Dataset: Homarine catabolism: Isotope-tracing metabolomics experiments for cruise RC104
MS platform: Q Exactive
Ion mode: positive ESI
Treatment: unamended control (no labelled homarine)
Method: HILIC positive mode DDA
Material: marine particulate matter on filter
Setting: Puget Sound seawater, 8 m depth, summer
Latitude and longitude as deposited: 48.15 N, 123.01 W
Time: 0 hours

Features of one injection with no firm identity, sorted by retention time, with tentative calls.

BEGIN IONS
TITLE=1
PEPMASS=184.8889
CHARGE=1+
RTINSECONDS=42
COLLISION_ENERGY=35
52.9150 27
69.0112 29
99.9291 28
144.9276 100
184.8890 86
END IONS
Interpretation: Reads as inorganic or metal-containing ion. (p = 0.65)

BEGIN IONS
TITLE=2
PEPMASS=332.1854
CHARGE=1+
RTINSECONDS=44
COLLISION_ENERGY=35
69.0705 4
91.0550 5 C7H7+
107.9672 13
203.0621 5
216.1386 17 C14H18NO+
244.1331 100 C15H18NO2+
262.1434 10
END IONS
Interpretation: Ion formula probably C19H26NO4+. This scan alone may not settle the call. (p = 0.76)

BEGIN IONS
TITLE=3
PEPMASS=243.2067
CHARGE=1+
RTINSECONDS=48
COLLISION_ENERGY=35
69.0706 17 C5H9+
83.0861 12 C6H11+
97.1016 12 C7H13+
149.1329 11 C11H17+
158.1922 10
180.1748 24 C12H22N+
215.2655 62
226.1801 100 C13H24NO2+
238.8271 10
243.2071 21 precursor
END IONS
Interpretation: Ion formula probably C13H27N2O2+. (p = 0.76)

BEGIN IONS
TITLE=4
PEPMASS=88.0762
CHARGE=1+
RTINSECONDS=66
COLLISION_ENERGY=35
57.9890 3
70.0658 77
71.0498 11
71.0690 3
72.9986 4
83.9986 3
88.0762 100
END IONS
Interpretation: Mass differences fit NH3 to 71.0498, H2O to 70.0658. By mass alone: 71.0498 C4H7O+, 70.0658 C4H8N+. Possible markers: 70.0658 (proline immonium). No formula scored well. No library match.

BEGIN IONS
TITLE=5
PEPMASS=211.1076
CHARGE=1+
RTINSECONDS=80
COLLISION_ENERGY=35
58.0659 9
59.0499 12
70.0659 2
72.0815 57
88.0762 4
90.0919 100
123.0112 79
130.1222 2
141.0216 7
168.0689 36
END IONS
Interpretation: By mass alone: 90.0919 C4H12NO+, 72.0815 C4H10N+. No formula scored well. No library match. The spectrum may be mixed.

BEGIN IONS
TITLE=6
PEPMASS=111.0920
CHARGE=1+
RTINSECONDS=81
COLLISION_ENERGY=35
70.0406 3
70.0658 16 C4H8N+
83.0611 2 C4H7N2+
88.0047 3
92.9316 1
94.0657 2 C6H8N+
97.0100 2
105.9535 2
111.0920 100 precursor
END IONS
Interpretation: Composition C6H11N2+; not identified further. This scan alone may not settle the call. (p = 0.98)

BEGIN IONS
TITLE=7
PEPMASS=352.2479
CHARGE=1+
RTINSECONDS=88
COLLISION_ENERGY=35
81.0705 28 C6H9+
91.0548 36 C7H7+
99.0445 100 C5H7O2+
115.0756 24 C6H11O2+
117.0700 24 C9H9+
131.0858 25 C10H11+
215.1824 39
215.1957 42
273.1674 24
301.9786 20
END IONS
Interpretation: Likely formula C20H30O4 ([M+NH4]+, ion C20H34NO4+). (p = 0.84)

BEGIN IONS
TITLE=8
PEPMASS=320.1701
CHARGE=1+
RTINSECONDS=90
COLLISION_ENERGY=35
55.0186 5 C3H3O+
99.0445 100 C5H7O2+ (*CCOC(=O)C=C)
303.1436 1
320.1702 1 precursor
END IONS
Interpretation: [M+NH4]+ of C14H22O7, probably Tetraethylene glycol diacrylate, C=CC(=O)OCCOCCOCCOCCOC(=O)C=C. (p = 0.74).
Possible structures for C14H22O7 [M+NH4]+ (probability): Tetraethylene glycol diacrylate, C=CC(=O)OCCOCCOCCOCCOC(=O)C=C (0.74) | other (0.26)

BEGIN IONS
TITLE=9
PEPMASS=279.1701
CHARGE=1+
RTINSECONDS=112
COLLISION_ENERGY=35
57.0707 5 C4H9+
69.0706 3
86.0970 100 C5H12N+
93.0704 4 C7H9+
120.0810 85 C8H10N+
149.0233 30 C8H5O3+
166.0862 9 C9H12NO2+
216.2400 13
233.1647 3
279.1714 16 precursor
END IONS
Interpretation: Tentatively H-Leu-Phe-OH, CC(C)CC(N)C(=O)NC(Cc1ccccc1)C(=O)O or a related isomer (C15H22N2O3, [M+H]+). (p = 0.51).
Possible structures for C15H22N2O3 [M+H]+ (probability): H-Leu-Phe-OH, CC(C)CC(N)C(=O)NC(Cc1ccccc1)C(=O)O (0.51) | H-Ile-Phe, CCC(C)C(N)C(=O)NC(Cc1ccccc1)C(=O)O (0.06) | other (0.43)

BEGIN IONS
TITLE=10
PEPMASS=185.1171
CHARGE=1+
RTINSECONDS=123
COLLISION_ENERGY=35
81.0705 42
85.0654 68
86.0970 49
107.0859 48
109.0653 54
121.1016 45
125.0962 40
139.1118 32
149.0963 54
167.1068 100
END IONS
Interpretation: Mass differences fit H2O to 167.1068, 2 H2O to 149.0963, C2H4O2 to 125.0962, CH2O2 + H2O to 121.1016. By mass alone: 139.1118 C9H15O+, 125.0962 C8H13O+, 121.1016 C9H13+, 109.0653 C7H9O+, 107.0859 C8H11+, 85.0654 C5H9O+, 81.0705 C6H9+. No formula scored well. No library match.

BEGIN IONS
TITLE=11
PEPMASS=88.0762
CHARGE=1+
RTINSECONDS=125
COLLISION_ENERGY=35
61.0775 2
63.9625 3
70.0658 64 C4H8N+
71.0498 6 C4H7O+
71.0692 3
72.0666 2
82.0640 2
88.0762 100 precursor
END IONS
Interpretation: Likely formula C4H9NO ([M+H]+, ion C4H10NO+). (p = 0.84).
Possible structures for C4H9NO [M+H]+ (probability): 3-aminobut-3-en-2-ol, C=C(N)C(C)O (0.06) | 1-aminobut-3-en-1-ol, C=CCC(N)O (0.04) | 2-methylazetidin-2-ol, CC1(O)CCN1 (0.04) | other (0.86)

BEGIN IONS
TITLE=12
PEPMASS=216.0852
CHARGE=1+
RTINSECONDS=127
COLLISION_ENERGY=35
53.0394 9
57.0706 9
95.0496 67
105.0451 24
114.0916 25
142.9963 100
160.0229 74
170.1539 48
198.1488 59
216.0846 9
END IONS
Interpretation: Mass differences fit C4H8 to 160.0229. By mass alone: 114.0916 C6H12NO+, 105.0451 C6H5N2+, 95.0496 C6H7O+. No formula scored well. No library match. The spectrum may be mixed.

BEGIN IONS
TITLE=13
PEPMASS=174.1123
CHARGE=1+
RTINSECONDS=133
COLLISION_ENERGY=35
57.9808 1
74.0607 6 C3H8NO+
86.0606 100 C4H8NO+
88.9486 1
89.0602 3
123.1172 2
129.1027 2
130.0865 3
156.1746 2
174.1124 26 precursor
END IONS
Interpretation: Likely formula C8H15NO3 ([M+H]+, ion C8H16NO3+). (p = 0.86).
Possible structures for C8H15NO3 [M+H]+ (probability): N-acetyl-l-leucine, CC(=O)NC(CC(C)C)C(=O)O (0.14) | other (0.86)

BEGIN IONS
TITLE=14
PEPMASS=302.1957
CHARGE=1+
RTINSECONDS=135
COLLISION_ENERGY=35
62.0608 7 C2H8NO+
72.0815 6 C4H10N+
81.0705 12 C6H9+
84.0814 5 C5H10N+
86.0970 9 C5H12N+
102.0917 100 C5H12NO+
123.1170 31 C9H15+
143.1179 6
202.1073 6 C9H16NO4+
302.1957 93 precursor
END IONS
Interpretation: [M+H]+ of C15H27NO5; best candidate, uncertain: CC1(C)CC(OC(=O)CCC(=O)O)CC(C)(C)N1CCO. (p = 0.54).
Possible structures for C15H27NO5 [M+H]+ (probability): CC1(C)CC(OC(=O)CCC(=O)O)CC(C)(C)N1CCO (0.54) | CC1(C)CC(O)CC(C)(C)N1CCOC(=O)CCC(=O)O (0.07) | CCON1C(C)(C)CC(OC(=O)CCC(=O)O)CC1(C)C (0.03) | other (0.36)

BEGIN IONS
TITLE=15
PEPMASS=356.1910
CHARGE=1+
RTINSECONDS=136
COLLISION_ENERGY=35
55.0186 3
73.0291 10 C3H5O2+
89.0603 5 C4H9O2+
99.0445 100 C5H7O2+
114.0916 4
117.0548 24 C5H9O3+
161.0809 3
189.0757 8 C8H13O5+
249.1332 6 C11H21O6+
339.1645 9
END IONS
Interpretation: Likely formula C14H26O9 ([M+NH4]+, ion C14H30NO9+). (p = 0.97).
Possible structures for C14H26O9 [M+NH4]+ (probability): O=C(O)CCOCCOCCOCCOCCOCCC(=O)O (0.30) | other (0.70)

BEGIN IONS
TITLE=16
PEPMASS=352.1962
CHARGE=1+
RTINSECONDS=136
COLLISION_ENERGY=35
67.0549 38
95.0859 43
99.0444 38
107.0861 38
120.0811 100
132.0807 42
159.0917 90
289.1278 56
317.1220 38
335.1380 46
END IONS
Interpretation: By mass alone: 159.0917 C10H11N2+, 132.0807 C9H10N+, 120.0811 C8H10N+, 107.0861 C8H11+, 99.0444 C5H7O2+, 95.0859 C7H11+, 67.0549 C5H7+. Possible markers: 159.0917 (tryptophan immonium), 120.0811 (phenylalanine immonium). No formula scored well. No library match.

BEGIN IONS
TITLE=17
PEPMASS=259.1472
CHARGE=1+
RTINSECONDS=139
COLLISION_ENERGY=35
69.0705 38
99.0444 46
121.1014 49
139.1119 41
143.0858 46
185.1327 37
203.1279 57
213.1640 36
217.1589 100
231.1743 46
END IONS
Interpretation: By mass alone: 143.0858 C11H11+, 139.1119 C9H15O+, 121.1014 C9H13+, 99.0444 C5H7O2+, 69.0705 C5H9+. No formula scored well. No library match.

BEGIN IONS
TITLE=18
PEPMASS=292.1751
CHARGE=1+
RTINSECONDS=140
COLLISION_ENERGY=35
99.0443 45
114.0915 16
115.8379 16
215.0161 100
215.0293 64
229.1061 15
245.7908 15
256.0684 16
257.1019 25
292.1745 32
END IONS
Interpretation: By mass alone: 114.0915 C6H12NO+, 99.0443 C5H7O2+. No formula scored well. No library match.

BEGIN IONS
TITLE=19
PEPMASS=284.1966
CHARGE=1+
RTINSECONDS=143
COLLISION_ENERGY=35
73.0290 17 C3H5O2+
89.0602 10
99.0445 100 C5H7O2+
117.0548 19 C5H9O3+
161.0808 9
193.1338 7 C11H17N2O+
216.9103 7
239.1388 36 C12H19N2O3+
249.1333 15
267.1435 12
END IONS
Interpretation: Ion formula probably C14H26N3O3+. This scan alone may not settle the call. (p = 0.84)

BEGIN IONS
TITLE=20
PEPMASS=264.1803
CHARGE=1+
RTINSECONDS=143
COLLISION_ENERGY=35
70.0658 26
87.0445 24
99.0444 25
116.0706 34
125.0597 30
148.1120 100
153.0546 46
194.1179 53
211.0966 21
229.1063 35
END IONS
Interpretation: By mass alone: 116.0706 C5H10NO2+, 87.0445 C4H7O2+, 70.0658 C4H8N+. Possible markers: 70.0658 (proline immonium). No formula scored well. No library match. The spectrum may be mixed.

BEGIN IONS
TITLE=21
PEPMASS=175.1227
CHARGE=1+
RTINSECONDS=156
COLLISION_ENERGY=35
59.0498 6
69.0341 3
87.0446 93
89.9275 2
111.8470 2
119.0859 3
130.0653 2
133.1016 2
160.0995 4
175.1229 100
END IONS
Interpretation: Ion formula probably C11H15N2+. This scan alone may not settle the call.

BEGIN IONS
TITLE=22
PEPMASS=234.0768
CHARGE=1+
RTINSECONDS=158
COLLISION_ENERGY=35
112.0736 18 C4H11NNaO+
136.0619 3
144.9929 76 C3H6NaO3S+
163.0033 3 C3H8NaO4S+
178.1226 6
186.0194 4
215.9322 2
215.9451 5
218.1541 2
234.0769 100 precursor
END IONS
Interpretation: [M+Na]+ of C7H17NO4S; best candidate, uncertain: C[N+](C)(CCO)CCCS(=O)(=O)[O-]. (p = 0.54).
Possible structures for C7H17NO4S [M+Na]+ (probability): C[N+](C)(CCO)CCCS(=O)(=O)[O-] (0.54) | other (0.46)

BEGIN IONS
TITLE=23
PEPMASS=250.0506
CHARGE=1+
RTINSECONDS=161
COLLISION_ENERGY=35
67.9320 7
67.9505 7
72.9369 6
99.0445 31 C5H7O2+
100.0477 24
130.0821 8
133.1644 6
136.0617 44 C4H10NO4+
160.9670 37 C3H6KO3S+
250.0507 100 precursor
END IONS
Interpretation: Ion formula probably C7H17KNO4S+. Another ion of the same compound would help confirm this. (p = 0.84)

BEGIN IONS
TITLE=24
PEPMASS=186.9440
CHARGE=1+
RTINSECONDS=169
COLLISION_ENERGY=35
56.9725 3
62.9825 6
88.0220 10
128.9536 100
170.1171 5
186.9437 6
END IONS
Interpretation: Reads as inorganic or metal-containing ion. (p = 0.80)

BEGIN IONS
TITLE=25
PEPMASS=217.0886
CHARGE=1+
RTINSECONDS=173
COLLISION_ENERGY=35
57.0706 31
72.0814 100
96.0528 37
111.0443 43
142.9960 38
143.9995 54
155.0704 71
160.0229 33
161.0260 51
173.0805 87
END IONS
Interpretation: Mass differences fit C4H8 to 161.0260. By mass alone: 155.0704 C8H11O3+, 111.0443 C6H7O2+. No formula scored well. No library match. The spectrum may be mixed.

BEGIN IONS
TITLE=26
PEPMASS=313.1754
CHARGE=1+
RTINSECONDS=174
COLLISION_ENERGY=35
56.0503 35 C3H6N+
91.0547 93 C7H7+
176.1067 22 C11H14NO+
193.1336 77 C11H17N2O+
218.2558 21
218.2686 43
221.1284 32 C12H17N2O2+
239.1386 24
295.1654 23 C15H23N2O4+
313.1756 100 precursor
END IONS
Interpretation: Ion formula probably C15H25N2O5+. (p = 0.51)

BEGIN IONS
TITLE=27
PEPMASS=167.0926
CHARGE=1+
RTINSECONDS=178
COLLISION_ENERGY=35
81.0454 28 C4H5N2+
107.0858 8
108.0529 4
109.0651 5
122.0715 24 C6H8N3+
125.9536 6
139.0980 49 C6H11N4+
144.0316 4
149.0968 5
167.0929 100 precursor
END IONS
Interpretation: [M+H]+ of C7H10N4O; best candidate, uncertain: 4-amino-5-formamidomethyl-2-methylpyrimidine, Cc1ncc(CNC=O)c(N)n1. (p = 0.63) The spectrum may be mixed.
Possible structures for C7H10N4O [M+H]+ (probability): 4-amino-5-formamidomethyl-2-methylpyrimidine, Cc1ncc(CNC=O)c(N)n1 (0.63) | N-[(Z)-3-(2-amino-1H-imidazol-5-yl)prop-2-enyl]formamide, Nc1ncc(C=CCNC=O)[nH]1 (0.03) | other (0.34)

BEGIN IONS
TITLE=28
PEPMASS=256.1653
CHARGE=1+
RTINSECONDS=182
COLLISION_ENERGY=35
57.0707 29 C4H9+
78.9950 16
83.0860 18 C6H11+
88.0762 71 C4H10NO+
100.0362 17
102.0917 23 C5H12NO+
217.2398 100
END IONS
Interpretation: Composition C12H22N3O3+; not identified further. Another ion of the same compound would help confirm this. (p = 0.96)

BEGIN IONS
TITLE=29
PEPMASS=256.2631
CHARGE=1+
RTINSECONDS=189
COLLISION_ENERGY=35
57.0706 6 C4H9+
69.0705 5 C5H9+
71.0862 6 C5H11+
78.9199 3
79.0673 4
88.0763 13 C4H10NO+
102.0916 6 C5H12NO+
133.0516 4
245.1027 3
256.2634 100 precursor
END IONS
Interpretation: Tentatively 4-Dodecylmorpholine, CCCCCCCCCCCCN1CCOCC1 or a related isomer (C16H33NO, [M+H]+). (p = 0.55) The spectrum may be mixed.
Possible structures for C16H33NO [M+H]+ (probability): 4-Dodecylmorpholine, CCCCCCCCCCCCN1CCOCC1 (0.28) | Palmitamide, CCCCCCCCCCCCCCCC(N)=O (0.06) | 4-(9,9-dimethyldecyl)morpholine, CC(C)(C)CCCCCCCCN1CCOCC1 (0.03) | other (0.63)

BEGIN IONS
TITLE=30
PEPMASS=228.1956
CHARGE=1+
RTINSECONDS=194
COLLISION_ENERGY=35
67.0550 37 C5H7+
81.0704 49 C6H9+
83.0861 39 C6H11+
95.0860 97 C7H11+
109.1014 53 C8H13+
141.0004 100
170.0268 51
175.1480 56 C13H19+
193.1585 33 C13H21O+
217.2343 47
END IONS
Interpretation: Likely formula C13H25NO2 ([M+H]+, ion C13H26NO2+). (p = 0.73).
Possible structures for C13H25NO2 [M+H]+ (probability): 13-aminotridec-8-enoic acid, NCCCCC=CCCCCCCC(=O)O (0.33) | other (0.67)
